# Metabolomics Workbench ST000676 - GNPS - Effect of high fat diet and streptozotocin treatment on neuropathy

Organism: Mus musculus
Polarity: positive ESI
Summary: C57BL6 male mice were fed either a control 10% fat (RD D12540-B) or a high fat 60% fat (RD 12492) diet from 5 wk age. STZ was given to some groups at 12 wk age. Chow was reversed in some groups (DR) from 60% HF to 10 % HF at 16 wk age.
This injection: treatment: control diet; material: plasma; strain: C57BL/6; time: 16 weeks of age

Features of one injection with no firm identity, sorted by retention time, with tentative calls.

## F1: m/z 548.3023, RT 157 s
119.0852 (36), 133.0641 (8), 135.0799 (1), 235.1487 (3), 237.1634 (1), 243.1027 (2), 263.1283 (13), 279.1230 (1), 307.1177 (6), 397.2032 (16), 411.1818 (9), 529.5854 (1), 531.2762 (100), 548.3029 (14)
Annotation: Ion C33H42NO6+, likely [M+NH4]+ of C33H38O6; structure open.
Assigned peaks: 548.3029 = precursor; 531.2762 = C33H39O6+; 411.1818 = C24H27O6+; 307.1177 = C16H19O6+; 263.1283 = C15H19O4+; 133.0641 = C9H9O+; 119.0852 = C9H11+

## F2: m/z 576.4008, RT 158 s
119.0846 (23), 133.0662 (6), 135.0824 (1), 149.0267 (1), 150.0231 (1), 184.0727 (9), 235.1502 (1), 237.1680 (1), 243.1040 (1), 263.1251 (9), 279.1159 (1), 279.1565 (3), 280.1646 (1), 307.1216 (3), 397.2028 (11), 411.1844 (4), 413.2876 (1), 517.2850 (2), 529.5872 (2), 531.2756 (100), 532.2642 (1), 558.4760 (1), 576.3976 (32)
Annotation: Ion formula probably C30H59NO7P+.

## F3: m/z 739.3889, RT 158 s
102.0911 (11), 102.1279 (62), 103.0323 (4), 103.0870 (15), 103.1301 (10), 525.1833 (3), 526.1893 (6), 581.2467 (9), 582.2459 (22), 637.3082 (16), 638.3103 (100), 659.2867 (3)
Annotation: Small ions: 103.0870 C4H11N2O+, 102.1279 C6H16N+. Formula: undetermined. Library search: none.

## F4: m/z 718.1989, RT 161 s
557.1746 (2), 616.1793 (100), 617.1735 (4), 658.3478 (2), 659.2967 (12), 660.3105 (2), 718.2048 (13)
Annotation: Ranked ion formulas (unconfirmed): C33H36NO17+, score 0.14. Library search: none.

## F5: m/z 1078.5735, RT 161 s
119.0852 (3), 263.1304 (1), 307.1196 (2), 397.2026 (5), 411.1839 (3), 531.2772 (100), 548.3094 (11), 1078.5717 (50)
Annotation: Ion formula probably C66H80NO12+. Another ion of the same compound would help confirm this. Some main peaks are unassigned, so the spectrum may be mixed.

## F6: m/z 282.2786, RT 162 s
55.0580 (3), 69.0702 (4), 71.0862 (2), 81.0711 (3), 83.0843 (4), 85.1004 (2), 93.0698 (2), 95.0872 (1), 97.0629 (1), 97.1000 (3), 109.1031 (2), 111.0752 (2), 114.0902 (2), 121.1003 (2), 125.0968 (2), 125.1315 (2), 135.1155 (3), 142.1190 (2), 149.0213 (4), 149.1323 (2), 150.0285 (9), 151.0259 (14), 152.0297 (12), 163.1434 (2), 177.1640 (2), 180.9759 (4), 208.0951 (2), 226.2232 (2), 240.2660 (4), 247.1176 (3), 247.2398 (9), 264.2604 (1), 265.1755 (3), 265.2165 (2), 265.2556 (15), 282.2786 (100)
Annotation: Ion formula probably C18H36NO+.

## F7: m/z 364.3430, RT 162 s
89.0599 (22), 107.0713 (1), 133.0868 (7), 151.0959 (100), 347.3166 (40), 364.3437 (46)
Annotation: Likely 2-[2-(2-tetradecoxyethoxy)ethoxy]ethanol, CCCCCCCCCCCCCCOCCOCCOCCO or a close isomer (C20H42O4, [M+NH4]+). Likely class: Organooxygen compounds.
Assigned peaks: 364.3437 = precursor; 347.3166 = C20H43O4+; 151.0959 = C6H15O4+
Ranked candidates for C20H42O4 [M+NH4]+: 2-[2-(2-tetradecoxyethoxy)ethoxy]ethanol, CCCCCCCCCCCCCCOCCOCCOCCO: 0.72; not listed: 0.28

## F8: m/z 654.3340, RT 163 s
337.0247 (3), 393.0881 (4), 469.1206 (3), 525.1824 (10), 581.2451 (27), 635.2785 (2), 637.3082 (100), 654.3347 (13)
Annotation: Tentatively CC(C)(C)c1ccc(OP2(=O)OCC3(CO2)COP(=O)(Oc2ccc(C(C)(C)C)cc2C(C)(C)C)OC3)c(C(C)(C)C)c1 (C33H50O8P2, [M+NH4]+).
Assigned peaks: 654.3347 = precursor; 637.3082 = C33H51O8P2+; 581.2451 = C29H43O8P2+; 525.1824 = C25H35O8P2+
Ranked candidates for C33H50O8P2 [M+NH4]+: CC(C)(C)c1ccc(OP2(=O)OCC3(CO2)COP(=O)(Oc2ccc(C(C)(C)C)cc2C(C)(C)C)OC3)c(C(C)(C)C)c1: 0.63; not listed: 0.37
